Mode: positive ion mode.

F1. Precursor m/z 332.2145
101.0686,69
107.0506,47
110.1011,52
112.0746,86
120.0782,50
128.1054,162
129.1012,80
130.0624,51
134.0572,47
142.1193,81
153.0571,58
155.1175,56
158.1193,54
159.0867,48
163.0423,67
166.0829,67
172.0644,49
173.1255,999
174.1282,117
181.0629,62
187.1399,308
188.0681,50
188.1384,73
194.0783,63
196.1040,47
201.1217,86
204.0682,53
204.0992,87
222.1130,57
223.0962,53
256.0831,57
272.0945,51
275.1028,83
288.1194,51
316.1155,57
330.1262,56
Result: The ion is C15H30N3O5+. This scan alone may not settle the call. Much of the strong signal is not assigned to this ion. Observed at 148 s.

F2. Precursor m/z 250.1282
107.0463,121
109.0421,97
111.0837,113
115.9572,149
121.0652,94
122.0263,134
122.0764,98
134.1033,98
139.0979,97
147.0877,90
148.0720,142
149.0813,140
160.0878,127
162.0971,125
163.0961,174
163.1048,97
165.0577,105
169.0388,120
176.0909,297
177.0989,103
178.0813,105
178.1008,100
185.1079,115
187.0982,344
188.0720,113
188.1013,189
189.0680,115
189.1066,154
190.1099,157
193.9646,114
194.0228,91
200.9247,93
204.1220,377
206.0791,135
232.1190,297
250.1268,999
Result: Neutral losses: H2O to 232.1190, CH2O2 to 204.1220. Tentative formulas, best first: C10H20NO6+, score 0.84. If right, neutral C10H19NO6, [M+H]+. If C10H20NO6+: main product ions: 232.1190 C10H18NO5+, 204.1220 C9H18NO4+, 187.0982 C9H15O4+, 176.0909 C7H14NO4+, 163.0961 C7H15O4+, 149.0813 C6H13O4+, 121.0652 C8H9O+. Observed at 124 s.

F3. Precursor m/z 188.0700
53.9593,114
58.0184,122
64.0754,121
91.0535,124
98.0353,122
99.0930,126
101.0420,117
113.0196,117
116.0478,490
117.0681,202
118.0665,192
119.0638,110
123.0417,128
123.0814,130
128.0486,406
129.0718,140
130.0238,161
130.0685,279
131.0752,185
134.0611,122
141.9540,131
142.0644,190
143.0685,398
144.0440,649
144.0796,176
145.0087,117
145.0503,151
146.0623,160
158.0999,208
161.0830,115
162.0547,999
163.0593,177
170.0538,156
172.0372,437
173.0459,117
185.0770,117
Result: The ion is C11H10NO2+. Observed at 90 s.

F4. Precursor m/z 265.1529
103.0538,250 [C8H7+]
104.0604,116
105.0667,181 [C3H9N2O2+]
106.0653,131 [C7H8N+]
107.0469,135 [C2H7N2O3+]
116.0696,157 [C5H10NO2+]
120.0803,999 [C8H10N+]
121.0864,202
130.0664,137 [C9H8N+]
131.0682,172
136.0750,162 [C8H10NO+]
145.0353,200
146.0610,160 [C9H8NO+]
147.0946,135
149.0542,119
150.0844,165
163.0822,177
163.1012,118
165.0600,141
166.0241,116
166.0510,112 [C8H8NO3+]
166.0860,269 [C9H12NO2+]
172.0618,115
173.1089,147 [C11H13N2+]
176.1314,113
177.0460,119
183.0663,118
186.0560,135
191.0697,181 [C11H11O3+]
193.0967,110 [C10H13N2O2+]
199.0018,153
202.0859,144 [C12H12NO2+]
203.0653,137
205.0904,147
207.1194,137
221.1329,280
Result: Tentative composition C14H21N2O3+. This scan alone may not settle the call. Observed at 137 s.

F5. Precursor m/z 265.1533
96.0455,40
102.0471,50
103.0537,214 [C8H7+]
107.0724,55
108.0444,76 [C6H6NO+]
110.0701,63
120.0808,999 [C8H10N+]
121.0861,79
130.0610,51
136.0162,39
136.0738,49
139.0348,59
148.0748,74 [C9H10NO+]
149.0568,48
152.0121,49
154.0818,45
159.1187,42 [C12H15+]
160.0804,40
163.0949,41
175.0803,47
176.0696,56 [C10H10NO2+]
190.0826,56
190.1524,40
193.1132,59
201.1054,40
204.0612,67
218.0627,51
218.1205,48
219.0690,68
219.1511,56 [C13H19N2O+]
220.2610,41
225.1764,39
228.0645,41
231.0717,180
246.0993,57
265.1544,42 [C14H21N2O3+ precursor]
Result: Likely formula C14H20N2O3 ([M+H]+, ion C14H21N2O3+). Likely class: Carboxylic acids and derivatives. Observed at 93 s.

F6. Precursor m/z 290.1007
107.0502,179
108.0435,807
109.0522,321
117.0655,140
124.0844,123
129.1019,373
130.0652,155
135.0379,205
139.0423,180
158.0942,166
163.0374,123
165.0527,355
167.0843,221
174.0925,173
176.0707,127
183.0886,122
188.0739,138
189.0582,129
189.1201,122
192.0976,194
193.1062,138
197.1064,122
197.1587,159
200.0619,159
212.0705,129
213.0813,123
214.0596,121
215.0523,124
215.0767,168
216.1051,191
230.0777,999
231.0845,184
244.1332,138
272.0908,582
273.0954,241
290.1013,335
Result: Tentative composition C15H16NO5+. This scan alone may not settle the call. Observed at 133 s.

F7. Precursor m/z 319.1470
110.0689,76
114.0897,114
122.0593,66 [C7H8NO+]
123.0464,89
126.0608,70
128.1049,67
129.0700,69 [C10H9+]
129.1022,103 [C6H13N2O+]
136.0718,76 [C3H10N3O3+]
143.1154,111
146.0635,87
147.0784,73
147.1170,71
156.0639,71
157.1036,76
159.0598,74
159.1110,999
160.1165,165
167.0861,92
173.1264,283
176.0716,71 [C10H10NO2+]
185.0515,68
187.0802,80
188.0692,76
188.1136,69 [C6H14N5O2+]
203.0797,114
215.1190,96
230.0851,67
231.0722,150
233.1389,123 [C12H17N4O+]
259.1129,263
260.1191,131
277.1261,824
278.1301,136
284.1153,175 [C14H14N5O2+]
302.1230,174 [C14H16N5O3+]
Result: Tentative composition C14H19N6O3+. This scan alone may not settle the call. Observed at 145 s.

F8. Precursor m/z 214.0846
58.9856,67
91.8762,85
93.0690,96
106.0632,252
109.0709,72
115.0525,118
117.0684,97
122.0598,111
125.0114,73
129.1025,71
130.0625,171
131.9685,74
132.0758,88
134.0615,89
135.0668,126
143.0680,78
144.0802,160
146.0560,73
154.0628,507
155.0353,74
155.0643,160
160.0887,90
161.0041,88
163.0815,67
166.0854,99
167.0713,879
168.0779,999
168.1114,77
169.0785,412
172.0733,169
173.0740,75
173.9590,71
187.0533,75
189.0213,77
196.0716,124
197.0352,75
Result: Tentative composition C13H12NO2+. Observed at 129 s.

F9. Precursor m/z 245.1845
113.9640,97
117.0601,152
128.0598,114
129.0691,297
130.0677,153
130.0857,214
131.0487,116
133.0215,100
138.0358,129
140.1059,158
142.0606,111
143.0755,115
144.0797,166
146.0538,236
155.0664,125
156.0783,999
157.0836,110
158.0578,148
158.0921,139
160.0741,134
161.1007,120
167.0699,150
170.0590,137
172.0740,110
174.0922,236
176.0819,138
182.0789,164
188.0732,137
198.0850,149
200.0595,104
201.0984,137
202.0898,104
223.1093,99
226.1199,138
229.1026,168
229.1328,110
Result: Tentative formulas, best first: C12H25N2O3+, score 0.10. Observed at 98 s.

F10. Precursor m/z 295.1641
91.0559,143 [C7H7+]
96.0438,215 [C5H6NO+]
107.0511,132
116.0442,116
119.0502,258 [C8H7O+]
120.0813,174 [C8H10N+]
129.1011,123 [C6H13N2O+]
134.0587,146 [C8H8NO+]
136.0743,999 [C8H10NO+]
137.0763,181
139.0364,417
139.0743,125 [C8H11O2+]
146.0611,109 [C9H8NO+]
147.0929,225 [C9H11N2+]
150.1123,103 [C6H16NO3+]
152.0668,120
155.0663,141
158.0929,123
159.0739,118
161.0632,138
163.0381,275 [C9H7O3+]
163.0588,162
163.0817,192
167.0835,160 [C8H11N2O2+]
178.0831,103
189.0845,118
191.1165,169 [C11H15N2O+]
204.0955,164
210.1140,141 [C11H16NO3+]
215.0896,107
217.1340,106 [C13H17N2O+]
219.1152,112 [C12H15N2O2+]
252.1577,105 [C14H22NO3+]
280.1534,162
293.1516,164
295.1617,140
Result: [M+H]+ of C15H22N2O4; probably H-Tyr-Leu-OH, CC(C)CC(NC(=O)C(N)Cc1ccc(O)cc1)C(=O)O or a near isomer. Likely class: Carboxylic acids and derivatives. This scan alone may not settle the call. Observed at 134 s.
Chance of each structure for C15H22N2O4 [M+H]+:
  0.07 H-Tyr-Ile-OH, CCC(C)C(NC(=O)C(N)Cc1ccc(O)cc1)C(=O)O
  0.04 H-Tyr-Leu-OH, CC(C)CC(NC(=O)C(N)Cc1ccc(O)cc1)C(=O)O
  0.03 2-(6-aminohexanoylamino)-3-(4-hydroxyphenyl)propanoic acid, NCCCCCC(=O)NC(Cc1ccc(O)cc1)C(=O)O
  0.86 none of these

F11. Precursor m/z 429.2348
118.0444,167
130.0522,195
135.0851,158
136.0761,162 [C8H10NO+]
148.1162,156
160.0705,208 [C5H10N3O3+]
166.0872,223 [C9H12NO2+]
169.1006,160 [C13H13+]
171.1111,245 [C8H15N2O2+]
183.0819,175 [C13H11O+]
187.1069,299 [C8H15N2O3+]
192.0871,156 [C7H14NO5+]
199.1512,165
200.1145,215
201.1264,330 [C14H17O+]
209.0700,189 [C13H9N2O+]
211.1567,154 [C10H19N4O+]
215.1370,999 [C10H19N2O3+]
216.1095,163
217.1214,147 [C14H17O2+]
227.0738,318
229.1298,147 [C9H17N4O3+]
229.1530,160 [C11H21N2O3+]
235.0054,162
238.0744,160
253.0924,150 [C10H13N4O4+]
297.1667,162
310.2428,171
316.1809,150
328.1230,156
328.9935,147
349.0032,169
360.1629,171
367.1696,167
368.1796,202 [C17H26N3O6+]
411.1594,149
Result: Tentative composition C19H33N4O7+. This scan alone may not settle the call. Observed at 107 s.

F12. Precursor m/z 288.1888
107.0478,213
116.0703,131 [C5H10NO2+]
118.0825,141
120.0794,279 [C8H10N+]
123.0409,135 [C2H7N2O4+]
129.1005,999 [C6H13N2O+]
130.1053,164
132.0823,127 [C9H10N+]
136.0740,164 [C8H10NO+]
143.1171,846 [C7H15N2O+]
144.1247,148
146.0678,144
147.0881,137
152.0625,131
152.1022,155 [C4H14N3O3+]
156.0737,137
161.0416,151
169.0699,140
170.0872,167
172.0757,202
173.1207,139
174.0903,257 [C11H12NO+]
180.9937,182
201.0582,234
202.0885,160
204.0104,143
213.1205,158
216.0583,128
223.0956,146
230.0779,177
231.0649,164
232.0804,135
244.0963,203
255.0833,173
260.0897,141
272.0898,181
Result: Tentative composition C13H26N3O4+. This scan alone may not settle the call. Observed at 147 s.

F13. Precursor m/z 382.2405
110.0702,999 [C5H8N3+]
116.0721,272 [C5H10NO2+]
117.0543,230 [C5H9O3+]
119.0482,337 [C8H7O+]
120.0798,441 [C8H10N+]
129.0995,182
132.0814,247 [C9H10N+]
134.0566,189 [C3H8N3O3+]
136.0721,576 [C3H10N3O3+]
153.0755,214 [C6H9N4O+]
165.0517,290
166.0958,263 [C8H12N3O+]
171.1463,351
173.1213,212
175.0875,194 [C10H11N2O+]
178.1313,657
179.1330,232
182.9056,185
184.0435,223
188.0697,238 [C11H10NO2+]
197.1267,194
202.0824,254 [C7H12N3O4+]
206.1302,349
213.0916,320
217.0682,185
217.0965,198
223.1517,803
224.1516,209 [C10H18N5O+]
236.1047,185 [C11H14N3O3+]
241.1101,185
242.1147,207 [C10H16N3O4+]
251.1494,400 [C12H19N4O2+]
258.1453,212 [C11H20N3O4+]
260.1344,187 [C9H18N5O4+]
302.1396,187
364.1294,189
Result: Tentative composition C18H32N5O4+. This scan alone may not settle the call. Observed at 143 s.
Chance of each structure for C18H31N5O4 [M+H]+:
  0.08 CC(C)CC(NC(=O)C(CC(C)C)NC(=O)C(N)Cc1cnc[nH]1)C(=O)O
  0.07 CCC(C)C(NC(=O)C(NC(=O)C(N)Cc1cnc[nH]1)C(C)CC)C(=O)O
  0.07 CC(C)CC(N)C(=O)NC(Cc1cnc[nH]1)C(=O)NC(CC(C)C)C(=O)O
  0.05 CCC(C)C(NC(=O)C(Cc1cnc[nH]1)NC(=O)C(N)CC(C)C)C(=O)O
  0.04 CCC(C)C(NC(=O)C(N)Cc1cnc[nH]1)C(=O)NC(CC(C)C)C(=O)O
  0.69 none of these

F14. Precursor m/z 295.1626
91.0534,150 [C7H7+]
105.0701,71 [C8H9+]
110.0427,68
110.0731,104
112.0477,69
115.0832,107
119.0488,154 [C8H7O+]
120.0785,117
121.0617,86 [C3H9N2O3+]
124.0799,99
129.1020,234 [C6H13N2O+]
135.0421,153
136.0750,999 [C8H10NO+]
139.0386,199 [C7H7O3+]
147.0813,67 [C10H11O+]
148.0727,72
156.0765,88
162.0878,88
163.0387,94 [C9H7O3+]
167.0832,90 [C8H11N2O2+]
168.0632,86
173.0541,107 [C6H9N2O4+]
187.0409,124
187.0745,78 [C12H11O2+]
189.0530,88
190.1246,100 [C12H16NO+]
191.0755,89
193.1322,108 [C11H17N2O+]
195.1134,134 [C10H15N2O2+]
203.0796,70
233.0161,82
239.1378,89 [C12H19N2O3+]
248.0911,79
248.1263,103 [C14H18NO3+]
263.2908,68
281.1358,68
Result: Tentative composition C15H23N2O4+. Observed at 135 s.

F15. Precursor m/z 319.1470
111.0609,95
114.0906,304 [C6H12NO+]
120.0792,122 [C8H10N+]
128.1050,107
134.0635,82
136.0707,82 [C3H10N3O3+]
143.1143,120
144.0409,84 [C4H6N3O3+]
146.0659,90
150.0558,113 [C8H8NO2+]
151.0621,85 [C6H7N4O+]
156.0713,81
159.1104,999
160.1117,153
161.1052,97
167.0494,89
173.0864,81
173.1265,276
176.0658,86
176.0844,107
182.0753,90
187.0839,109 [C6H11N4O3+]
187.1103,82
200.0682,87
201.0869,102 [C9H9N6+]
202.0983,91 [C11H12N3O+]
205.1122,96
230.0780,102
231.0745,237 [C12H11N2O3+]
232.0717,88 [C11H10N3O3+]
233.0512,85
233.1354,116
259.1176,178 [C13H15N4O2+]
277.1270,630 [C13H17N4O3+]
284.1121,128 [C14H14N5O2+]
302.1167,323
Result: Tentative composition C14H19N6O3+. This scan alone may not settle the call. Observed at 144 s.

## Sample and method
Species: Homo sapiens
Acquired on: maXis
Study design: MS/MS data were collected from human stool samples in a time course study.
Method: maXis instrument, MS/MS
Material: stool
Title: Human Stool Study from Human Stool
